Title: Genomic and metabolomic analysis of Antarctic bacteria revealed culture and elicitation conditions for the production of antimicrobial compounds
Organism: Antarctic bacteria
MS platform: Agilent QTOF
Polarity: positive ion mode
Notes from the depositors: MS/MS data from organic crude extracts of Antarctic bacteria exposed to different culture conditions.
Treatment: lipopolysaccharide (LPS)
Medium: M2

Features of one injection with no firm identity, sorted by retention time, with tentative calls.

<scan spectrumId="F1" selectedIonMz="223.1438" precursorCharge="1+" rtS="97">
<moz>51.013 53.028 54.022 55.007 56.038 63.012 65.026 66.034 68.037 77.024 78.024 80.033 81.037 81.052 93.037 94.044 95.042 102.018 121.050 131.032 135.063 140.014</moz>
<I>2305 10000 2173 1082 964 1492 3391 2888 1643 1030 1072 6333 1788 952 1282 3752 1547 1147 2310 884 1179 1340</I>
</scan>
Tentative composition C12H19N2O2+. This scan alone may not settle the call. Much of the strong signal is not assigned to this ion.

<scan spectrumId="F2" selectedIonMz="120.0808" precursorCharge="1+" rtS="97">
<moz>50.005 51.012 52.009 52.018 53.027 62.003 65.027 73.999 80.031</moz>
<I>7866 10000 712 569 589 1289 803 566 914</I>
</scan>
Tentative composition C8H10N+. Much of the strong signal is not assigned to this ion.

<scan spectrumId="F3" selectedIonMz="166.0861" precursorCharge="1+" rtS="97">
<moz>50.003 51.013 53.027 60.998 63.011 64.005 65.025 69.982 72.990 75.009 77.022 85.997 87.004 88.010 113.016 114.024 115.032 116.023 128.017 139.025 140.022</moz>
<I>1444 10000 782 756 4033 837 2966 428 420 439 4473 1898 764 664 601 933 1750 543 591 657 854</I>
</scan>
Tentative composition C9H12NO2+. Much of the strong signal is not assigned to this ion.

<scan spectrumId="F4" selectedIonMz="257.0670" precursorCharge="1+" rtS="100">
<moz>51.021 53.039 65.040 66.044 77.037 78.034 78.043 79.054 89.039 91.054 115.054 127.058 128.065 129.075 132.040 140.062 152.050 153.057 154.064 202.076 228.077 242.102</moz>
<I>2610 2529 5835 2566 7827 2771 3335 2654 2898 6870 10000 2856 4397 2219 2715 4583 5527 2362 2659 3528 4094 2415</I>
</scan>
The ion is C15H10N2NaO+. This ion alone may not settle the call.

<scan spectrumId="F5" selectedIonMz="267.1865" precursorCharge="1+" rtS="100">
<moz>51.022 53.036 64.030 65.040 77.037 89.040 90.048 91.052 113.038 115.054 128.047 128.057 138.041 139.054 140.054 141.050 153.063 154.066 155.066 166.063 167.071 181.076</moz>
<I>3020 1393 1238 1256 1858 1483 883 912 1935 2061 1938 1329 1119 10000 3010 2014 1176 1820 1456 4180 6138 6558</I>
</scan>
Reads as calcium adduct ion (CaC14H29NO+).

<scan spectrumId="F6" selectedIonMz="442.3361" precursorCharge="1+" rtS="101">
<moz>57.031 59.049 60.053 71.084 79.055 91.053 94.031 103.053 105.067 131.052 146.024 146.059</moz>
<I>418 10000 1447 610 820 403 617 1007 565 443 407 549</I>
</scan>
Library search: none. No formula scored well. Fragments with one fitting formula: 79.055 C6H7+, 59.049 C3H7O+.

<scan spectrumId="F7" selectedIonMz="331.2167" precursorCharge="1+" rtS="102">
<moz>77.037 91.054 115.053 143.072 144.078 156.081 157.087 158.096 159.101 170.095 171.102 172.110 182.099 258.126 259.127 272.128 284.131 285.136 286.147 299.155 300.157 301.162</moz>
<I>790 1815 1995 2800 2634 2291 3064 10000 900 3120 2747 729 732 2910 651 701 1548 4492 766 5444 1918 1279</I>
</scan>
Tentatively CN1C(=CC2=[N+](C)c3ccccc3C2(C)C)C(C)(C)c2ccccc21 (C23H27N2, [M]+).
Ranked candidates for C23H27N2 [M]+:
- CN1C(=CC2=[N+](C)c3ccccc3C2(C)C)C(C)(C)c2ccccc21 (0.59)
- not listed (0.41)
Peak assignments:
- 77.037 C6H5+
- 91.054 C7H7+
- 115.053 C9H7+
- 156.081 C11H10N+
- 158.096 C11H12N+
- 170.095 C12H12N+
- 172.110 C12H14N+
- 258.126 C19H16N+ (loss of C4H11N)

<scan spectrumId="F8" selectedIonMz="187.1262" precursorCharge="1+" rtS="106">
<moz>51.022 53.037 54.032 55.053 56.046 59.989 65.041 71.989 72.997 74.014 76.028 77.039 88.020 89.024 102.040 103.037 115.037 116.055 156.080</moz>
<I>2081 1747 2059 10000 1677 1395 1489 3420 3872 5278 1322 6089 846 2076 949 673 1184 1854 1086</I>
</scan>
C9H19N2S+; most likely C9H18N2S as [M+H]+. No structure assigned. This scan alone may not settle the call.
Peak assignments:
- 51.022 C4H3+
- 53.037 C4H5+
- 55.053 C4H7+
- 59.989 CH2NS+
- 71.989 C2H2NS+
- 77.039 C6H5+
- 88.020 C3H6NS+ (loss of C6H13N)

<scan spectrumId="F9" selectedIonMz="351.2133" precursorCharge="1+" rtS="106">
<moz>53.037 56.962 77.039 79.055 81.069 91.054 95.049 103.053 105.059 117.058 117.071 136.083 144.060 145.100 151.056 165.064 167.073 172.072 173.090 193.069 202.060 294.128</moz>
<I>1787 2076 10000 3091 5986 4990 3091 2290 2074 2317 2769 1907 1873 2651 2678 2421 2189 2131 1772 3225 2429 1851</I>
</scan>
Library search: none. No formula scored well. Fragments with one fitting formula: 79.055 C6H7+, 77.039 C6H5+.

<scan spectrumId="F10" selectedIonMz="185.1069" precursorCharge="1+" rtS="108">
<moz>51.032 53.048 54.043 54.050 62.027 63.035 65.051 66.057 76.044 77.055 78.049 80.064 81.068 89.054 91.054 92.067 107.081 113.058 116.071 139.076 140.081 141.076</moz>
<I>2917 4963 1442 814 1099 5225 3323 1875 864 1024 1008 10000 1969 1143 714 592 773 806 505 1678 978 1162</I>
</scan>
The ion is C12H13N2+. This scan alone may not settle the call. Much of the strong signal is not assigned to this ion.

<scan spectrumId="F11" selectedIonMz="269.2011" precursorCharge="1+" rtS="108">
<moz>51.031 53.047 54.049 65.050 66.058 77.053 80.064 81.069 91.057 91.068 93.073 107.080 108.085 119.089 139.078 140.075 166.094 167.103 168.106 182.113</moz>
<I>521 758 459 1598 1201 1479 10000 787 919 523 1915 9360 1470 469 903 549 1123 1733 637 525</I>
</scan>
The ion is C18H25N2+. This scan alone may not settle the call. Much of the strong signal is not assigned to this ion.

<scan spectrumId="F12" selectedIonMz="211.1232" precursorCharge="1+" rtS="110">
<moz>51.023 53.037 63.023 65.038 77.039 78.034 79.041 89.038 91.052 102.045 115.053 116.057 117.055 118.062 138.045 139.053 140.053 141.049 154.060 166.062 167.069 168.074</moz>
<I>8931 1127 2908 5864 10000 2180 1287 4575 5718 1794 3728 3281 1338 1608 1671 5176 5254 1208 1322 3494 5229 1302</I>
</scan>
C14H15N2+; most likely C14H14N2 as [M+H]+. No structure assigned.
Ranked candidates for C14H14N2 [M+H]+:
- N,N-diphenylaziridin-1-amine, c1ccc(N(c2ccccc2)N2CC2)cc1 (0.07)
- 2-ethenyl-1,1-diphenylhydrazine, C=CNN(c1ccccc1)c1ccccc1 (0.05)
- not listed (0.88)
Peak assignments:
- 51.023 C4H3+
- 53.037 C4H5+
- 63.023 C5H3+
- 65.038 C5H5+
- 77.039 C6H5+
- 78.034 C5H4N+
- 89.038 C7H5+
- 115.053 C9H7+ (loss of C5H8N2)
- 139.053 C11H7+ (loss of C3H8N2)

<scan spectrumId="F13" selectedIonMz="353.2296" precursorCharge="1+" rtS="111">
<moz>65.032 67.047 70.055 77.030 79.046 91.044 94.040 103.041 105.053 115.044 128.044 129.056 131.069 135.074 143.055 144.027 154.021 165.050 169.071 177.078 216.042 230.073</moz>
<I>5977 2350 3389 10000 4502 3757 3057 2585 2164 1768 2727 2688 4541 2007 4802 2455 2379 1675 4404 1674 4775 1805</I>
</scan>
Tentative composition C20H33O5+. This scan alone may not settle the call. Much of the strong signal is not assigned to this ion.

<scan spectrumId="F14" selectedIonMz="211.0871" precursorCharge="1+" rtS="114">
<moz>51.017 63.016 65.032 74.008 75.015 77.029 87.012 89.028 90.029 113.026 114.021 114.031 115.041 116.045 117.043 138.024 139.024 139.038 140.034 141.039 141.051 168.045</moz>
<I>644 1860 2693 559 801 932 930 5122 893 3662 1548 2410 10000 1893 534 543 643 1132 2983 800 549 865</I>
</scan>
Tentative composition C13H11N2O+. This scan alone may not settle the call. Much of the strong signal is not assigned to this ion.

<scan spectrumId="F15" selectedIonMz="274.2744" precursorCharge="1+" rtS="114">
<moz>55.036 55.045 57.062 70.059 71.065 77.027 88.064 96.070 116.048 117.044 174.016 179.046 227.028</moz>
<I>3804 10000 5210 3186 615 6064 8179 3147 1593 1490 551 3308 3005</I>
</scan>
Tentative composition C16H36NO2+. This scan alone may not settle the call. Much of the strong signal is not assigned to this ion.

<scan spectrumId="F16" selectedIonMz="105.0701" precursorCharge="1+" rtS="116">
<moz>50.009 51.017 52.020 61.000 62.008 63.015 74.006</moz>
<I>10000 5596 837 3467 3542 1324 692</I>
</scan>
The ion is C8H9+. Much of the strong signal is not assigned to this ion.

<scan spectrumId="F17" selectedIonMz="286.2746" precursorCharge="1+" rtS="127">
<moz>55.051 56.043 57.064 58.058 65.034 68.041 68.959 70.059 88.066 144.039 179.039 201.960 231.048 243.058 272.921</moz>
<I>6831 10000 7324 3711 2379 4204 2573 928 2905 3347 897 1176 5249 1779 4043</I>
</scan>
The ion is C17H36NO2+. This scan alone may not settle the call. Much of the strong signal is not assigned to this ion.

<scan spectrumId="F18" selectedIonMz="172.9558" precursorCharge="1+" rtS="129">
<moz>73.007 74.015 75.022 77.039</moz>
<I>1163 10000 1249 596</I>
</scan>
Reads as inorganic or metal-containing ion. This scan alone may not settle the call.

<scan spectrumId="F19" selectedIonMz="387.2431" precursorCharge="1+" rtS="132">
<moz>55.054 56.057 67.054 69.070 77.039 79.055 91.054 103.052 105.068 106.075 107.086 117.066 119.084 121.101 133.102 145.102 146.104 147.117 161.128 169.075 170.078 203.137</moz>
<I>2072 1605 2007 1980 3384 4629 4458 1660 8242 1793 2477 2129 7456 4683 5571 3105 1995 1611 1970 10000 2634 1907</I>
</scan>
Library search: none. No formula scored well. Fragments with one fitting formula: 107.086 C8H11+, 91.054 C7H7+, 79.055 C6H7+, 77.039 C6H5+, 69.070 C5H9+, 55.054 C4H7+. Commonly read as 91.054 (benzyl or tropylium), though other structures fit.

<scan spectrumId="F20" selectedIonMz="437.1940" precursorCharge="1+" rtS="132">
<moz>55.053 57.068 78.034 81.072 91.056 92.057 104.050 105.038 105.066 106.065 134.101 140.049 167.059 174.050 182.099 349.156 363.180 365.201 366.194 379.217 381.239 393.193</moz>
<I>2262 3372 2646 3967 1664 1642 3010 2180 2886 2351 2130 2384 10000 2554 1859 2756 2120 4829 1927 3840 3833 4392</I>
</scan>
Tentative composition C24H30NaO6+. This scan alone may not settle the call. Much of the strong signal is not assigned to this ion.

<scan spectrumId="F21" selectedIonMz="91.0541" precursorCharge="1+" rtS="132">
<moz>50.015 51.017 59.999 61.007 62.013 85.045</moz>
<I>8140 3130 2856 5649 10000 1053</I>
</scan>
Tentative composition C7H7+.

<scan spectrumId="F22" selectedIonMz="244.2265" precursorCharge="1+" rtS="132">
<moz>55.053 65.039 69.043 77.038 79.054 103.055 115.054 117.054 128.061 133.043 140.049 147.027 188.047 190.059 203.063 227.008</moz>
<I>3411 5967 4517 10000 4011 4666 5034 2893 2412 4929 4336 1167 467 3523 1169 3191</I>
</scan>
Tentative composition C14H30NO2+. This scan alone may not settle the call.
